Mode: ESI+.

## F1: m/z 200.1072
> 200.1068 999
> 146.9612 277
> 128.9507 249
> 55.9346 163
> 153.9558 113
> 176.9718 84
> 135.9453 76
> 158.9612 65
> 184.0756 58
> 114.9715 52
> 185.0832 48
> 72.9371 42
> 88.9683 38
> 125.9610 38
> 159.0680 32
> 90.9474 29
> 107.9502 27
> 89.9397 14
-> Best ion formula, uncertain: C13H14NO+. The call may need more than this one scan. Retention 266 s.

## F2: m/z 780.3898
> 780.3875 999 = precursor
> 70.0652 356 = C4H8N+
> 681.3217 158
> 409.2188 103
> 552.2772 86
> 86.0965 40 = C5H12N+
> 72.0807 33 = C4H10N+
> 455.2257 30
> 84.0443 29 = C4H6NO+
> 308.1602 27
> 635.3114 25
> 115.0864 25 = C5H11N2O+
> 71.0685 22
> 226.1180 19 = C10H16N3O3+
> 285.1192 17 = C11H17N4O5+
> 262.1528 16 = C12H21N3NaO2+
> 120.0812 16 = C8H10N+
> 497.1968 16 = C18H30N6NaO9+
-> Ion C37H55N7NaO10+, likely [M+Na]+ of C37H55N7O10; structure open. (p = 0.85). Retention 272 s.

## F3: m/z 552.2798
> 70.0652 999 = C4H8N+
> 552.2792 588 = precursor
> 230.1133 249 = C9H16N3O4+
> 439.1941 202 = C21H28N4NaO5+
> 71.0685 151
> 136.0756 138 = C8H10NO+
> 231.1165 104
> 155.0815 103 = C7H11N2O2+
> 183.1491 69 = C10H19N2O+
> 342.1425 68 = C16H21N3NaO4+
> 72.0808 62 = C4H10N+
> 127.0864 44 = C6H11N2O+
> 296.1370 41 = C15H19N3NaO2+
> 195.0747 41
> 137.0794 37
> 120.0809 34
> 232.1191 33
> 235.1438 32
-> Ion C27H39N5NaO6+, likely [M+Na]+ of C27H39N5O6; structure open. A better scan would help confirm this. (p = 0.87). Retention 275 s.
Ranked candidates for C27H39N5O6 [M+Na]+: CCC(C)C(NC(=O)C1CCCN1C(=O)C(Cc1ccccc1)NC(=O)CNC(=O)C1CCCN1)C(=O)O (in silico) (0.06) | CCC(C)C(NC(=O)C1CCCN1C(=O)C(Cc1ccccc1)NC(=O)C1CCCN1C(=O)CN)C(=O)O (0.04) | not listed (0.90)

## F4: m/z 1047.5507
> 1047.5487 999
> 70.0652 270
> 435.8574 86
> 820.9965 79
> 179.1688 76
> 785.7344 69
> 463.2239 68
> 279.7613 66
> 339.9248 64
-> Best ion formula, uncertain: C50H76N10NaO13+. Another ion of the same compound would help confirm this. Retention 280 s.

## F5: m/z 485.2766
> 132.0807 999 = C9H10N+
> 485.2753 563 = precursor
> 201.1382 387 = C13H17N2+
> 70.0651 331 = C4H8N+
> 257.1284 195 = C15H17N2O2+
> 229.1331 130 = C14H17N2O+
> 241.1548 121 = C12H21N2O3+
> 84.0808 82 = C5H10N+
> 105.0698 64 = C8H9+
> 86.0961 47 = C5H12N+
> 371.7497 37
> 101.1147 29
> 161.8471 27
> 170.1400 26
-> Ion C26H37N4O5+, likely [M+H]+ of C26H36N4O5; structure open. (p = 0.86). Retention 287 s.

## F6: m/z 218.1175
> 218.1172 999 = precursor
> 159.0677 165 = C10H9NO+•
> 194.9821 114
> 162.0546 86 = C9H8NO2+ loss of C4H8
> 176.9719 67
> 128.9506 37
> 146.9604 34
> 57.0699 32 = C4H9+
> 55.9346 22
> 176.0703 21 = C10H10NO2+ loss of C3H6
> 186.0907 21 = C12H12NO+ loss of CH4O
> 175.0628 20 = C10H9NO2+•
> 114.9711 12
> 158.0588 10
> 153.9563 8
> 208.0133 8
> 133.1040 7
> 135.9456 7
-> Best ion formula, uncertain: C13H16NO2+. The call may need more than this one scan. (p = 0.82). Retention 290 s.
Ranked candidates for C13H15NO2 [M+H]+: 2-butyl-1-hydroxyquinolin-4-one, CCCCc1cc(=O)c2ccccc2n1O (0.10) | CC(C)Cc1cc(=O)c2ccccc2n1O (in silico) (0.04) | not listed (0.86)

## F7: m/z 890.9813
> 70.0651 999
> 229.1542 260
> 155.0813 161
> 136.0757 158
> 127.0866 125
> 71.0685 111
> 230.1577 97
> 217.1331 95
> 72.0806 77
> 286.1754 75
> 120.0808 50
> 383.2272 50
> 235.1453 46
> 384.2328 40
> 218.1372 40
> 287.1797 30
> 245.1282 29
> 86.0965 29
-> Small ions: 155.0813 C7H11N2O2+, 136.0757 C8H10NO+, 127.0866 C6H11N2O+, 120.0808 C8H10N+, 72.0806 C4H10N+, 70.0651 C4H8N+. Possible markers: 136.0757 (tyrosine immonium), 70.0651 (proline immonium). Retention 291 s.

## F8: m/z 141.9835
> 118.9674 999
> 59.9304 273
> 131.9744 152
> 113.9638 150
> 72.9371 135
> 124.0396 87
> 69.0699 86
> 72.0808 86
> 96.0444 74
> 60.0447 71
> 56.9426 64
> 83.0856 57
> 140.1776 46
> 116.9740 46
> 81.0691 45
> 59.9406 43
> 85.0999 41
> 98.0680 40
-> Reads as chromium adduct ion (CrC2H6N2O2+). (p = 0.71). Retention 300 s.

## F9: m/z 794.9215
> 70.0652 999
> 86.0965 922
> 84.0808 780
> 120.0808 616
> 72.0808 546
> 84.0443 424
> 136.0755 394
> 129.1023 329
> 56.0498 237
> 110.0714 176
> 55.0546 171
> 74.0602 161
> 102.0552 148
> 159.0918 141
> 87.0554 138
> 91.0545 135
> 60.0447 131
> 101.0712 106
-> Small ions: 159.0918 C10H11N2+, 136.0755 C8H10NO+, 129.1023 C6H13N2O+, 120.0808 C8H10N+, 110.0714 C5H8N3+, 102.0552 C4H8NO2+, 101.0712 C4H9N2O+, 91.0545 C7H7+, 87.0554 C3H7N2O+, 86.0965 C5H12N+, 84.0808 C5H10N+, 84.0443 C4H6NO+, 74.0602 C3H8NO+, 72.0808 C4H10N+, 70.0652 C4H8N+, 60.0447 C2H6NO+, 56.0498 C3H6N+, 55.0546 C4H7+. Possible markers: 136.0755 (tyrosine immonium), 120.0808 (phenylalanine immonium), 110.0714 (histidine immonium). Retention 300 s.

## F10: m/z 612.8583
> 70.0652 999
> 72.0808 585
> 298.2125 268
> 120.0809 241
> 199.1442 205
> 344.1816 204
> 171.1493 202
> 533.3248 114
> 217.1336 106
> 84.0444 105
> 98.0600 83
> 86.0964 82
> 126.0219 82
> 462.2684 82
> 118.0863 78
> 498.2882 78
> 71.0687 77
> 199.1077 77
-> Small ions: 171.1493 C9H19N2O+, 120.0809 C8H10N+, 118.0863 C5H12NO2+, 98.0600 C5H8NO+, 86.0964 C5H12N+, 84.0444 C4H6NO+, 72.0808 C4H10N+, 70.0652 C4H8N+. Possible markers: 120.0809 (phenylalanine immonium), 70.0652 (proline immonium). Retention 300 s.

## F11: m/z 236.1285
> 120.0807 999 = C8H10N+
> 104.0706 532 = C4H10NO2+
> 166.0861 395 = C9H12NO2+ loss of C4H6O
> 56.0498 181 = C3H6N+
> 105.0730 103
> 171.1198 100
> 133.1042 97
> 71.0492 62 = C4H7O+
> 135.0833 51
> 208.0137 39
> 236.1277 30 = precursor
> 149.0596 24
> 103.0545 22
-> Likely Phe-C4:0, CCCC(=O)NC(Cc1ccccc1)C(=O)O or a close isomer (C13H17NO3, [M+H]+). (p = 0.77). Retention 303 s.
Ranked candidates for C13H17NO3 [M+H]+: Phe-C4:0, CCCC(=O)NC(Cc1ccccc1)C(=O)O (0.49) | 2-(2-methylpropanoylamino)-3-phenylpropanoic acid, CC(C)C(=O)NC(Cc1ccccc1)C(=O)O (0.18) | not listed (0.33)

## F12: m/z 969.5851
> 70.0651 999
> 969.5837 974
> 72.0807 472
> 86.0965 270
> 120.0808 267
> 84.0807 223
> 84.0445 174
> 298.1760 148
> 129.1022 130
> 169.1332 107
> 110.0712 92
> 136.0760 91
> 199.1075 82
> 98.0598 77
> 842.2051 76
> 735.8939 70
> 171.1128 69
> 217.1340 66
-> Ion C49H78N9O11+, likely [M+H]+ of C49H77N9O11; structure open. What was isolated is the M+1 isotope of that ion. (p = 0.81). Retention 312 s.

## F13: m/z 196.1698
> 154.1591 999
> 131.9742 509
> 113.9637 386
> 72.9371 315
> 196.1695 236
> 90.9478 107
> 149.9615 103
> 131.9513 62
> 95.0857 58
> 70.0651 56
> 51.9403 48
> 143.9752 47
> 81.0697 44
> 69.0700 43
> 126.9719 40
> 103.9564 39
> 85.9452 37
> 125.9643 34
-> Best ion formula, uncertain: C12H22NO+. Much of the strong signal is not assigned to this ion. Retention 383 s.

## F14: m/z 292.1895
> 120.0803 999 = C8H10N+ phenylalanine immonium
> 166.0854 598 = C9H12NO2+
> 57.0701 141 = C4H9+
> 103.0534 41 = C8H7+
> 77.0046 33
> 217.8085 32
> 52.9652 31
-> [M+H]+ of C17H25NO3, probably Phe-C8:0, CCCCCCCC(=O)NC(Cc1ccccc1)C(=O)O. (p = 0.72). Retention 395 s.
Ranked candidates for C17H25NO3 [M+H]+: Phe-C8:0, CCCCCCCC(=O)NC(Cc1ccccc1)C(=O)O (0.72) | not listed (0.28)

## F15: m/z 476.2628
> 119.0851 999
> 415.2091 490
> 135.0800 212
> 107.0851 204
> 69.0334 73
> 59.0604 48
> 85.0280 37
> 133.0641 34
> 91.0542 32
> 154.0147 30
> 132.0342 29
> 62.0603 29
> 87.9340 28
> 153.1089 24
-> Small ions: 119.0851 C9H11+, 107.0851 C8H11+, 69.0334 C4H5O+. Retention 401 s.

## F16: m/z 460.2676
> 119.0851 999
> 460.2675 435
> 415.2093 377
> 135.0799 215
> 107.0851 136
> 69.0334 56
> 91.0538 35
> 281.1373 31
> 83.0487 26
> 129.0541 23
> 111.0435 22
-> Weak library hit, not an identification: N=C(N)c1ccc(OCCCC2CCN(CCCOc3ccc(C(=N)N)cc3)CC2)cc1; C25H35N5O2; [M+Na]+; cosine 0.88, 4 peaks. Tentative formulas, best first: C24H39NNaO6+ (95% of fragment height). Neutral losses: C2H7N to 415.2093. Small ions: 119.0851 C9H11+, 107.0851 C8H11+, 69.0334 C4H5O+. Retention 403 s.

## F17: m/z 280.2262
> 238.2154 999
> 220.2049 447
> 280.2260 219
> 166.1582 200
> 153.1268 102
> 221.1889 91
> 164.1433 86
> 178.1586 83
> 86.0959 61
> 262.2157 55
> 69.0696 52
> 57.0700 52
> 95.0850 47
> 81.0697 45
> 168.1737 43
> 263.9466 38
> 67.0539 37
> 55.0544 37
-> The ion is C17H30NO2+. Retention 404 s.

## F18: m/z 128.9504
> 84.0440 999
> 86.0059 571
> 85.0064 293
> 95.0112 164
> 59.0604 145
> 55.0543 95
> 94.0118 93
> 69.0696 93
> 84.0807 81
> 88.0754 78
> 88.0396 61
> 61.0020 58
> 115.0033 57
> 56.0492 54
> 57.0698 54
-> No annotation. Retention 408 s.

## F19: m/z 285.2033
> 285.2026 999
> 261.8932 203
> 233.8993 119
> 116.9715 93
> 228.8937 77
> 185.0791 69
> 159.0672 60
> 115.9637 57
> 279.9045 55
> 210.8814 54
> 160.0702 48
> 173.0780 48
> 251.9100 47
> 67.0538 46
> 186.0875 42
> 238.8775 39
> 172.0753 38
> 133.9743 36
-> Best ion formula, uncertain: C19H26NO+. What was isolated is the M+1 isotope of that ion. Retention 410 s.

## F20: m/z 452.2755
> 452.2748 999 = precursor
> 311.2564 756
> 434.2650 360 = C21H41NO6P+ loss of H2O
> 62.0600 276 = C2H8NO+
> 69.0698 154 = C5H9+
> 83.0851 117 = C6H11+
> 95.0853 82 = C7H11+
> 81.0695 81 = C6H9+
> 55.0543 80 = C4H7+
> 67.0541 79 = C5H7+
> 280.2619 79
> 57.0336 59 = C3H5O+
> 97.1008 58 = C7H13+
> 109.1007 44 = C8H13+
> 121.1007 38 = C9H13+
> 237.2209 34 = C16H29O+
> 57.0699 34 = C4H9+
> 155.0093 30
-> The ion is C21H43NO7P+. (p = 1.00). Retention 428 s.

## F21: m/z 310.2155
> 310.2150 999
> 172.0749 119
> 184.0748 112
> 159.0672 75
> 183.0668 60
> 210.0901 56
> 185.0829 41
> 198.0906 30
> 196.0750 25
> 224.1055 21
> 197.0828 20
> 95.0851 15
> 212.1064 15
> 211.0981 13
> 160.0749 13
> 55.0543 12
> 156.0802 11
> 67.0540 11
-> Small ions: 156.0802 C11H10N+, 95.0851 C7H11+, 67.0540 C5H7+, 55.0543 C4H7+. Retention 429 s.

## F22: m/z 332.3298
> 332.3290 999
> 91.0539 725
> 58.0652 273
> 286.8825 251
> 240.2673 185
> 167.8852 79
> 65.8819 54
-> Small ions: 91.0539 C7H7+, 58.0652 C3H8N+. Possible markers: 91.0539 (benzyl or tropylium). Retention 440 s.

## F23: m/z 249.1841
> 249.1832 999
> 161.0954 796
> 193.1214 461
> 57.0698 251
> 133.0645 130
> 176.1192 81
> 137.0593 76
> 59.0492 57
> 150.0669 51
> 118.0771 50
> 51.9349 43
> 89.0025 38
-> Neutral losses: C4H8 to 193.1214. Small ions: 59.0492 C3H7O+, 57.0698 C4H9+. Retention 444 s.

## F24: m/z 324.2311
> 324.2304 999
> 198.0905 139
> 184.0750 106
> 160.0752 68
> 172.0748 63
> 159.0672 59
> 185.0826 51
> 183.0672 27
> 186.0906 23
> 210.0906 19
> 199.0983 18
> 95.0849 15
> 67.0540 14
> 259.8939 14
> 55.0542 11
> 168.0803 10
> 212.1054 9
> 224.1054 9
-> Small ions: 95.0849 C7H11+, 67.0540 C5H7+, 55.0542 C4H7+. Retention 446 s.

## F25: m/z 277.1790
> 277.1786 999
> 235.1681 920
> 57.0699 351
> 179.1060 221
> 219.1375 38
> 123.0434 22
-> The ion is C17H25O3+. Retention 451 s.

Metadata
Source: Pseudomonas aeruginosa
Acquired on: Q Exactive
Preparation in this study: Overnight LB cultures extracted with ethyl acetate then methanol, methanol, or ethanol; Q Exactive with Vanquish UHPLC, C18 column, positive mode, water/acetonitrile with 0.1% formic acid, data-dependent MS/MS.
Sample: medium: Lysogeny Broth (LB); strain: isolate VVP10; health: cystic fibrosis clinical isolate; extract: ethyl acetate then methanol; material: culture
Data set: P aeruginosa specialized metabolome
Repository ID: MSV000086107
